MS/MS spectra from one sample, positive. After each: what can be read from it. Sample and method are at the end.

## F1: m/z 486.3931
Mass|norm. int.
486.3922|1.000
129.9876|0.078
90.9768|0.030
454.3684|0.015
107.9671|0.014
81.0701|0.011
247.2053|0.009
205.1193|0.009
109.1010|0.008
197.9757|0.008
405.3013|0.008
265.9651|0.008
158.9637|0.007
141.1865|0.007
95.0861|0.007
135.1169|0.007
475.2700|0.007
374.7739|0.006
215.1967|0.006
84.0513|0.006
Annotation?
Neutral losses: CH4O to 454.3684. By mass alone: 135.1169 C10H15+, 109.1010 C8H13+, 95.0861 C7H11+, 81.0701 C6H9+. RT = 11.7 min

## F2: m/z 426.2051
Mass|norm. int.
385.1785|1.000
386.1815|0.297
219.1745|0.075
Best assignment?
Candidate ion formulas, none certain: C28H28NO3+ 0.21. RT = 11.8 min

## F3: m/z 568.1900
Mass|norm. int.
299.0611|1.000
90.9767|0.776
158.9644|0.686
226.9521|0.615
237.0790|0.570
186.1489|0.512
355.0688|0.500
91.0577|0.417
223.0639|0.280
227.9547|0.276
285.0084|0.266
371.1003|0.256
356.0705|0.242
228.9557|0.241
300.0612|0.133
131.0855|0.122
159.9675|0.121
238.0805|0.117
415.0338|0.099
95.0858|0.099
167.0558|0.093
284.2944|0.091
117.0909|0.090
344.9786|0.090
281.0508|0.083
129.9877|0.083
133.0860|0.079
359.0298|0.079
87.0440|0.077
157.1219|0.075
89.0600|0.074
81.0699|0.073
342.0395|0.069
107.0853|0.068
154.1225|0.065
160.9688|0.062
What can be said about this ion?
Likely siloxane background ion. This scan alone may not settle the call. RT = 11.8 min

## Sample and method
Source given for the study: environmental samples
Instrument: Q Exactive
Preparation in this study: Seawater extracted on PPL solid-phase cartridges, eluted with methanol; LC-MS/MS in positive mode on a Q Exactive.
Method: positive mode
Extract: PPL solid-phase extraction
Material: seawater dissolved organic matter
Dataset: Marine DOM Hawaii K-Bay Survey
